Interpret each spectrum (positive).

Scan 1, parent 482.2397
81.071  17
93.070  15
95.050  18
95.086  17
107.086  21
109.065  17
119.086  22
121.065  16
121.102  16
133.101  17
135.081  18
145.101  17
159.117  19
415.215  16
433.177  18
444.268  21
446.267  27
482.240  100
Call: Likely formula C24H32O9 ([M+NH4]+, ion C24H36NO9+). This scan alone may not settle the call. Retention time: 9.6 min.
Peak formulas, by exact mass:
  482.240 precursor
  159.117 C12H15+
  135.081 C9H11O+
  121.102 C9H13+
  121.065 C8H9O+
  119.086 C9H11+
  109.065 C7H9O+
  107.086 C8H11+
  95.086 C7H11+
  95.050 C6H7O+
  93.070 C7H9+
  81.071 C6H9+

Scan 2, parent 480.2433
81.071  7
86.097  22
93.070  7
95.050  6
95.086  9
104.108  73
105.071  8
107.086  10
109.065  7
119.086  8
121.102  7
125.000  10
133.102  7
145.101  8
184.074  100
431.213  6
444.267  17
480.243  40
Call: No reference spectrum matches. No confident formula. Mass differences fit HCl to 444.267. By mass alone: 121.102 C9H13+, 119.086 C9H11+, 109.065 C7H9O+, 107.086 C8H11+, 105.071 C8H9+, 104.108 C5H14NO+, 95.086 C7H11+, 95.050 C6H7O+, 93.070 C7H9+, 86.097 C5H12N+. Often a marker: 104.108 (choline); isomers are possible. Retention time: 9.6 min.

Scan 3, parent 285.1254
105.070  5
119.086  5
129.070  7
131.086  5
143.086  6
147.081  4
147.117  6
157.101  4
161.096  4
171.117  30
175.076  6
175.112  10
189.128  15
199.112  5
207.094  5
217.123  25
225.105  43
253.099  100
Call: Tentative composition C15H22ClO3+. Retention time: 9.6 min.
Peak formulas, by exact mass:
  253.099 C14H18ClO2+ (loss of CH4O)
  225.105 C13H18ClO+ (loss of C2H4O2)
  217.123 C14H17O2+ (loss of CH5ClO)
  207.094 C13H16Cl+ (loss of C2H6O3)
  199.112 C14H15O+ (loss of CH7ClO2)
  189.128 C13H17O+ (loss of C2H5ClO2)
  175.112 C12H15O+
  171.117 C13H15+
  161.096 C11H13O+
  157.101 C12H13+
  147.117 C11H15+
  147.081 C10H11O+
  143.086 C11H11+
  131.086 C10H11+
  129.070 C10H9+
  119.086 C9H11+
  105.070 C8H9+

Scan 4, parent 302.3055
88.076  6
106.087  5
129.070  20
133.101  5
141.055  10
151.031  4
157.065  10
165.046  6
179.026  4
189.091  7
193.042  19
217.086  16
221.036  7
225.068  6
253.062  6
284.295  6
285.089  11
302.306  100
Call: Ion formula C18H40NO2+; adduct and structure open. Retention time: 9.7 min.

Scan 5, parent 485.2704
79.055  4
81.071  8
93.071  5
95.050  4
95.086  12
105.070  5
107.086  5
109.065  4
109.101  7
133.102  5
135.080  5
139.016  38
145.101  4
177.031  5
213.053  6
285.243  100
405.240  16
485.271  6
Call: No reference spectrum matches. No confident formula. By mass alone: 135.080 C9H11O+, 109.101 C8H13+, 95.086 C7H11+, 93.071 C7H9+, 81.071 C6H9+. Retention time: 9.7 min.

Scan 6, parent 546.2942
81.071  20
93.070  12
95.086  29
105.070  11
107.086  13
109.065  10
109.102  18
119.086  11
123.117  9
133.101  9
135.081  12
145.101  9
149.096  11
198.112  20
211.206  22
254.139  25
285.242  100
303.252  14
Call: Tentative composition C23H48NO11S+. Retention time: 9.7 min.
Peak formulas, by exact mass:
  285.242 C17H33O3+
  254.139 C13H20NO4+
  211.206 C14H27O+
  198.112 C10H16NO3+
  149.096 C10H13O+
  135.081 C9H11O+
  123.117 C9H15+
  119.086 C9H11+
  109.102 C8H13+
  109.065 C7H9O+
  107.086 C8H11+
  105.070 C8H9+
  95.086 C7H11+
  93.070 C7H9+
  81.071 C6H9+

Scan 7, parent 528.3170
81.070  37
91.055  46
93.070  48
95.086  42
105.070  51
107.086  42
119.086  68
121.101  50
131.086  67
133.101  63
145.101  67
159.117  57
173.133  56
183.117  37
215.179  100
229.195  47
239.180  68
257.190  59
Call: Tentative composition C27H46NO9+. Retention time: 9.7 min.
Peak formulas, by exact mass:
  257.190 C18H25O+
  239.180 C18H23+
  229.195 C17H25+
  215.179 C16H23+
  183.117 C14H15+
  173.133 C13H17+
  159.117 C12H15+
  131.086 C10H11+
  121.101 C9H13+
  119.086 C9H11+
  107.086 C8H11+
  105.070 C8H9+
  95.086 C7H11+
  93.070 C7H9+
  91.055 C7H7+
  81.070 C6H9+

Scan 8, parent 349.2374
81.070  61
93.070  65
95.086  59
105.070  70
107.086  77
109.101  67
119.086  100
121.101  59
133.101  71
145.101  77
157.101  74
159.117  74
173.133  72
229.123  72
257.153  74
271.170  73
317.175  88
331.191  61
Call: Likely formula C21H32O4 ([M+H]+, ion C21H33O4+). Retention time: 9.7 min.
Peak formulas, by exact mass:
  271.170 C18H23O2+ (loss of C3H10O2)
  173.133 C13H17+
  159.117 C12H15+
  157.101 C12H13+
  121.101 C9H13+
  119.086 C9H11+
  109.101 C8H13+
  107.086 C8H11+
  105.070 C8H9+
  95.086 C7H11+
  93.070 C7H9+
  81.070 C6H9+

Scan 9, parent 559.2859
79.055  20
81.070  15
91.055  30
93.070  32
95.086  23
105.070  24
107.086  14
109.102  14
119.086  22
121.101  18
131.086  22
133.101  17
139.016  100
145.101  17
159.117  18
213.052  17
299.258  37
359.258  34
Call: Tentative composition C28H48O7PS+. Retention time: 9.8 min.
Peak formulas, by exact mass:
  359.258 C23H35O3+
  299.258 C18H35O3+
  213.052 C6H14O6P+
  159.117 C12H15+
  139.016 C3H8O4P+
  131.086 C10H11+
  121.101 C9H13+
  119.086 C9H11+
  109.102 C8H13+
  107.086 C8H11+
  105.070 C8H9+
  95.086 C7H11+
  93.070 C7H9+
  91.055 C7H7+
  81.070 C6H9+
  79.055 C6H7+

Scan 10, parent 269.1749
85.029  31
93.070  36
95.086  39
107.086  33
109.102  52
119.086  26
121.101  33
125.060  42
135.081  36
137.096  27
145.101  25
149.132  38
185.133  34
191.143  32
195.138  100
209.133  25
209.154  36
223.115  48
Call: Likely formula C15H24O4 ([M+H]+, ion C15H25O4+). Retention time: 9.8 min.
Peak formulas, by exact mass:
  209.154 C13H21O2+ (loss of C2H4O2)
  195.138 C12H19O2+ (loss of C3H6O2)
  191.143 C13H19O+ (loss of C2H6O3)
  185.133 C14H17+ (loss of CH8O4)
  149.132 C11H17+
  137.096 C9H13O+
  135.081 C9H11O+
  125.060 C7H9O2+
  121.101 C9H13+
  119.086 C9H11+
  109.102 C8H13+
  107.086 C8H11+
  95.086 C7H11+
  93.070 C7H9+
  85.029 C4H5O2+

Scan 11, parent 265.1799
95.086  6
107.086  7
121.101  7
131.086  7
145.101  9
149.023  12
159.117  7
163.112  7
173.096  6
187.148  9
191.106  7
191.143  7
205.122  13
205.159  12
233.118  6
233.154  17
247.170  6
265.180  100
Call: Likely formula C16H24O3 ([M+H]+, ion C16H25O3+). Retention time: 9.8 min.
Peak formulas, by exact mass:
  265.180 precursor
  247.170 C16H23O2+ (loss of H2O)
  233.154 C15H21O2+ (loss of CH4O)
  205.159 C14H21O+ (loss of C2H4O2)
  205.122 C13H17O2+ (loss of C3H8O)
  191.143 C13H19O+ (loss of C3H6O2)
  191.106 C12H15O2+ (loss of C4H10O)
  187.148 C14H19+ (loss of C2H6O3)
  163.112 C11H15O+
  159.117 C12H15+
  131.086 C10H11+
  121.101 C9H13+
  107.086 C8H11+
  95.086 C7H11+

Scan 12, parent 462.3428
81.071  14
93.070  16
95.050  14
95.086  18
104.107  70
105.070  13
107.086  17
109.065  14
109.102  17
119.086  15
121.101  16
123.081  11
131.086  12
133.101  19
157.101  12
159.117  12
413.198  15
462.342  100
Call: Tentatively LDGCC 14:0, CCCCCCCCCCCCCC(=O)OCC(O)COC(OCC[N+](C)(C)C)C(=O)[O-] or a related isomer (C24H47NO7, [M+H]+). This scan alone may not settle the call. Retention time: 9.9 min.
Peak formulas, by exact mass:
  462.342 precursor
  159.117 C12H15+
  157.101 C12H13+
  131.086 C10H11+
  123.081 C8H11O+
  121.101 C9H13+
  119.086 C9H11+
  109.102 C8H13+
  109.065 C7H9O+
  107.086 C8H11+
  105.070 C8H9+
  104.107 C5H14NO+
  95.086 C7H11+
  95.050 C6H7O+
  93.070 C7H9+
  81.071 C6H9+
Structure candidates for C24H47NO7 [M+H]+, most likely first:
  LDGCC 14:0, CCCCCCCCCCCCCC(=O)OCC(O)COC(OCC[N+](C)(C)C)C(=O)[O-]: 32%
  something else: 68%

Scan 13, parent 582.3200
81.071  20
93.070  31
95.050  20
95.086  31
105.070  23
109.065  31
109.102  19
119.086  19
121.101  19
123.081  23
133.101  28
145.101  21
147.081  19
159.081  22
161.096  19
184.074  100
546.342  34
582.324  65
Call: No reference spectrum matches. No confident formula. By mass alone: 123.081 C8H11O+, 121.101 C9H13+, 119.086 C9H11+, 109.102 C8H13+, 109.065 C7H9O+, 105.070 C8H9+, 95.086 C7H11+, 95.050 C6H7O+, 93.070 C7H9+, 81.071 C6H9+. Retention time: 9.9 min.

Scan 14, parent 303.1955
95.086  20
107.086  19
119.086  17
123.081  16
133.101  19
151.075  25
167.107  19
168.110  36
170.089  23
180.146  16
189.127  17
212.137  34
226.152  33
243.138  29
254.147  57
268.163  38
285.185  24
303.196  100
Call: Tentative composition C19H27O3+. Retention time: 9.9 min.
Peak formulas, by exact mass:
  303.196 precursor
  285.185 C19H25O2+ (loss of H2O)
  243.138 C16H19O2+ (loss of C3H8O)
  189.127 C13H17O+
  167.107 C10H15O2+
  151.075 C9H11O2+
  123.081 C8H11O+
  119.086 C9H11+
  107.086 C8H11+
  95.086 C7H11+

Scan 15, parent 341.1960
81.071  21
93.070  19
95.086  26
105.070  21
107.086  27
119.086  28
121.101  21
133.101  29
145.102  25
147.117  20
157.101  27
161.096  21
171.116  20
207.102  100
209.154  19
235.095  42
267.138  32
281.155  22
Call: Likely formula C18H28O6 ([M+H]+, ion C18H29O6+). Retention time: 9.9 min.
Peak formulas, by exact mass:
  209.154 C13H21O2+
  207.102 C12H15O3+
  171.116 C13H15+
  161.096 C11H13O+
  157.101 C12H13+
  147.117 C11H15+
  121.101 C9H13+
  119.086 C9H11+
  107.086 C8H11+
  105.070 C8H9+
  95.086 C7H11+
  93.070 C7H9+
  81.071 C6H9+

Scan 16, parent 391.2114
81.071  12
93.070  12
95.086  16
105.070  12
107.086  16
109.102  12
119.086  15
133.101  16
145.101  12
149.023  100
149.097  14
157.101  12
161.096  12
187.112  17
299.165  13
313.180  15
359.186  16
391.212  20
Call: Likely formula C22H30O6 ([M+H]+, ion C22H31O6+). Retention time: 9.9 min.
Peak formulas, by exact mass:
  391.212 precursor
  359.186 C21H27O5+ (loss of CH4O)
  313.180 C20H25O3+ (loss of C2H6O3)
  299.165 C19H23O3+ (loss of C3H8O3)
  187.112 C13H15O+
  161.096 C11H13O+
  157.101 C12H13+
  149.097 C10H13O+
  149.023 C8H5O3+
  119.086 C9H11+
  109.102 C8H13+
  107.086 C8H11+
  105.070 C8H9+
  95.086 C7H11+
  93.070 C7H9+
  81.071 C6H9+

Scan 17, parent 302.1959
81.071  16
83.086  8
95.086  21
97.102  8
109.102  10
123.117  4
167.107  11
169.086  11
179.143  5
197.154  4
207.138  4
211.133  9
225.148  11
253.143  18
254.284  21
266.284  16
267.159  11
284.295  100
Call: Likely formula C15H24O5 ([M+NH4]+, ion C15H28NO5+). Retention time: 9.9 min.

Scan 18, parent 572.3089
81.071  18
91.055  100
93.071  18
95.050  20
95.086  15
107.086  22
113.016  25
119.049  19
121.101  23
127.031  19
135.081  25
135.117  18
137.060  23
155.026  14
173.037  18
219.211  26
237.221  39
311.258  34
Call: A weak lead: SQMG 16:1, C25H46O11S, [M+NH4]+. This scan alone may not settle the call. Retention time: 10.0 min.
Peak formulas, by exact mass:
  311.258 C19H35O3+
  237.221 C16H29O+
  219.211 C16H27+
  137.060 C8H9O2+
  135.117 C10H15+
  135.081 C9H11O+
  121.101 C9H13+
  119.049 C8H7O+
  107.086 C8H11+
  95.086 C7H11+
  95.050 C6H7O+
  93.071 C7H9+
  91.055 C7H7+
  81.071 C6H9+

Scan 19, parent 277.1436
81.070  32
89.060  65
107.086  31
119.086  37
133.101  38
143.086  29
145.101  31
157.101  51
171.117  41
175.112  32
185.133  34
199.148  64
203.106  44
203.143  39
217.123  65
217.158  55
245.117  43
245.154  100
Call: Ion formula C16H21O4+; adduct and structure open. Retention time: 10.0 min.
Peak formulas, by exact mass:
  245.117 C15H17O3+ (loss of CH4O)
  217.123 C14H17O2+ (loss of C2H4O2)
  203.143 C14H19O+ (loss of C2H2O3)
  203.106 C13H15O2+ (loss of C3H6O2)
  199.148 C15H19+ (loss of CH2O4)
  185.133 C14H17+ (loss of C2H4O4)
  175.112 C12H15O+
  171.117 C13H15+
  157.101 C12H13+
  143.086 C11H11+
  119.086 C9H11+
  107.086 C8H11+
  81.070 C6H9+

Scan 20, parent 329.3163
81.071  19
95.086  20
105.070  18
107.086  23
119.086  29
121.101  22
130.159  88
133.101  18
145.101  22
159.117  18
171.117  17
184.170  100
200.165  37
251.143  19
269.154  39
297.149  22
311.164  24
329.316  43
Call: Tentative composition C19H41N2O2+. Retention time: 10.0 min.
Peak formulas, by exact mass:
  329.316 precursor
  200.165 C11H22NO2+
  184.170 C11H22NO+
  159.117 C12H15+
  130.159 C8H20N+
  121.101 C9H13+
  119.086 C9H11+
  107.086 C8H11+
  105.070 C8H9+
  95.086 C7H11+
  81.071 C6H9+

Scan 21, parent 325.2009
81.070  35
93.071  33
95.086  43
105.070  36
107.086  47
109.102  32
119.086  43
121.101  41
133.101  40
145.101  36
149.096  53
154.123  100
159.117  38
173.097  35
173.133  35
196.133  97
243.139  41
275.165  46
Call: Tentative composition C18H29O5+. Retention time: 10.0 min.
Peak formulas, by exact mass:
  275.165 C17H23O3+ (loss of CH6O2)
  243.139 C16H19O2+ (loss of C2H10O3)
  173.133 C13H17+
  173.097 C12H13O+
  159.117 C12H15+
  149.096 C10H13O+
  121.101 C9H13+
  119.086 C9H11+
  109.102 C8H13+
  107.086 C8H11+
  105.070 C8H9+
  95.086 C7H11+
  93.071 C7H9+
  81.070 C6H9+

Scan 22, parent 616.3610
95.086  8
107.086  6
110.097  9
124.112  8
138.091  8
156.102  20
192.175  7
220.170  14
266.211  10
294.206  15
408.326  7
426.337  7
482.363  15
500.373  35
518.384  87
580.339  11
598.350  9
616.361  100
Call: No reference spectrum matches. Candidate ion formulas, none certain: C31H55NO9P+ 0.89. If right, neutral C31H54NO9P, [M+H]+. Assuming C31H55NO9P+: assigned ions: 598.350 C31H53NO8P+, 580.339 C31H51NO7P+, 518.384 C31H52NO5+, 294.206 C17H28NO3+, 266.211 C16H28NO2+, 220.170 C14H22NO+, 192.175 C13H22N+, 156.102 C8H14NO2+, 138.091 C8H12NO+, 124.112 C8H14N+, 110.097 C7H12N+, 107.086 C8H11+, 95.086 C7H11+. Mass differences fit H2O to 598.350, H3PO4 to 518.384. Retention time: 10.0 min.

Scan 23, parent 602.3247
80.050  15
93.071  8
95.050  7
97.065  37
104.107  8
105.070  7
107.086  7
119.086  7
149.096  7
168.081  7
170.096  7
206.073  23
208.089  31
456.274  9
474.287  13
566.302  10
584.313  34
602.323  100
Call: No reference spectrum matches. Candidate ion formulas, none certain: C33H49NO7P+ 0.79. If right, neutral C33H48NO7P, [M+H]+. Assuming C33H49NO7P+: fragments: 584.313 C33H47NO6P+, 170.096 C12H12N+, 168.081 C12H10N+, 149.096 C10H13O+, 119.086 C9H11+, 107.086 C8H11+, 105.070 C8H9+, 104.107 C5H14NO+, 97.065 C6H9O+, 95.050 C6H7O+, 93.071 C7H9+, 80.050 C5H6N+. Retention time: 10.0 min.

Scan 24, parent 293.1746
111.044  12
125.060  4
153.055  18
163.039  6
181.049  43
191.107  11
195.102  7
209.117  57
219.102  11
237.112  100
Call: Likely formula C17H24O4 ([M+H]+, ion C17H25O4+). Retention time: 10.0 min.
Peak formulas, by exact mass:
  237.112 C13H17O4+ (loss of C4H8)
  219.102 C13H15O3+ (loss of C4H10O)
  209.117 C12H17O3+ (loss of C5H8O)
  195.102 C11H15O3+ (loss of C6H10O)
  191.107 C12H15O2+
  181.049 C9H9O4+
  163.039 C9H7O3+
  153.055 C8H9O3+
  125.060 C7H9O2+
  111.044 C6H7O2+

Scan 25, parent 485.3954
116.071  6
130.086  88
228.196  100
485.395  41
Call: Tentative composition C27H53N2O5+. Retention time: 10.1 min.
Peak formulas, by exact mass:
  485.395 precursor
  228.196 C13H26NO2+
  130.086 C6H12NO2+
  116.071 C5H10NO2+

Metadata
Source given for the study: environmental samples
Mass spectrometer: Q Exactive
Preparation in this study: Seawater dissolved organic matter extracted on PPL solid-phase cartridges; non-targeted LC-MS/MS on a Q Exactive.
Extract: PPL solid-phase extraction
Setting: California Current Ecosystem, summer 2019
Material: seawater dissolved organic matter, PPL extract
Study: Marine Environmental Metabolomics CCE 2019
